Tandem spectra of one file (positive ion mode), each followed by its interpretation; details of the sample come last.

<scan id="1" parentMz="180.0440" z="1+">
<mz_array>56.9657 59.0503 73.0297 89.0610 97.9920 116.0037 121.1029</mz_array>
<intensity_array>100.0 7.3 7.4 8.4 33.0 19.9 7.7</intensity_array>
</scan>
Likely calcium adduct ion: CaC6H10N3O+. Estimated probability 0.62. It comes off at 6.3 min.

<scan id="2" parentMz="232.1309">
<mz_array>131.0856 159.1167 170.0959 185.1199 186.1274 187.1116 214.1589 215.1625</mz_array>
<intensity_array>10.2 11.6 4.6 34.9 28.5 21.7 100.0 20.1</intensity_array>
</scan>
Neutral losses: CH3NO to 187.1116, CH2O2 to 186.1274. No formula scored well. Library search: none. It comes off at 6.3 min.

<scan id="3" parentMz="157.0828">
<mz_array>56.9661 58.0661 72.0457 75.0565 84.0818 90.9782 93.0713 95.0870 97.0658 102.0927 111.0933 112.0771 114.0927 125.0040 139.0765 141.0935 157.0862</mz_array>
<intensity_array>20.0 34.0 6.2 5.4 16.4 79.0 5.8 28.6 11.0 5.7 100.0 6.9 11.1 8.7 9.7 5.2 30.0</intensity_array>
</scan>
Small ions: 111.0933 C6H11N2+, 95.0870 C7H11+. No formula scored well. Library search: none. It comes off at 6.2 min.

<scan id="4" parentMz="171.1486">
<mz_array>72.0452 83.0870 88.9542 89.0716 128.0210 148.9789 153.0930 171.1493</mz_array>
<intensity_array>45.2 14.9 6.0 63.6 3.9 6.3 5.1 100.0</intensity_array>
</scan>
C9H19N2O+; most likely C9H18N2O as [M+H]+. No structure assigned. Estimated probability 0.88. It comes off at 6.3 min.
Candidates for C9H18N2O [M+H]+, with the chance of each: 3-Cyclohexyl-1,1-dimethylurea, CN(C)C(=O)NC1CCCCC1, p=0.27; none of these, p=0.73

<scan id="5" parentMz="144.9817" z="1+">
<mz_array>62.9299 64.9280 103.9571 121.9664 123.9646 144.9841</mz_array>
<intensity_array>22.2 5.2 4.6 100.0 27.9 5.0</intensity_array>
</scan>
Reads as inorganic or metal-containing ion. Estimated probability 0.80. It comes off at 6.2 min.

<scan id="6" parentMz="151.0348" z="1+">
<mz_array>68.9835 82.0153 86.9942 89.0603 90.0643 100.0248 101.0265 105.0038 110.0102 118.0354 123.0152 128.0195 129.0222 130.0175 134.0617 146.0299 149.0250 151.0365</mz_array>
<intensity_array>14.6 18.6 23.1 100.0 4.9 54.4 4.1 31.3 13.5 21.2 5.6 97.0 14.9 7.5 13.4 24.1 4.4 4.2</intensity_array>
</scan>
Likely magnesium adduct ion: MgC5H7N2O2+. This scan alone may not settle the call. Estimated probability 0.77. It comes off at 6.3 min.

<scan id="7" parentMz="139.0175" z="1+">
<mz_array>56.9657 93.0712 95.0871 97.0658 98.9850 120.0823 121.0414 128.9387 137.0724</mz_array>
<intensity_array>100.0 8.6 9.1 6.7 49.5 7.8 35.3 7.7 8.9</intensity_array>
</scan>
Likely calcium adduct ion: CaC4H7N2O+. This scan alone may not settle the call. Estimated probability 0.90. It comes off at 6.3 min.

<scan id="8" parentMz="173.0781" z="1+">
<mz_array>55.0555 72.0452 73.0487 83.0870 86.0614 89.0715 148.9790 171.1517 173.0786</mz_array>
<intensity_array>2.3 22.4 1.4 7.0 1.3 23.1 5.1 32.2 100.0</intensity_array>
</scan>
No formula scored well. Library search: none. It comes off at 6.2 min.

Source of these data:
Source given for the study: Law enforcement seizures, Powder
Material: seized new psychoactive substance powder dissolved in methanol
Extract: methanol
Data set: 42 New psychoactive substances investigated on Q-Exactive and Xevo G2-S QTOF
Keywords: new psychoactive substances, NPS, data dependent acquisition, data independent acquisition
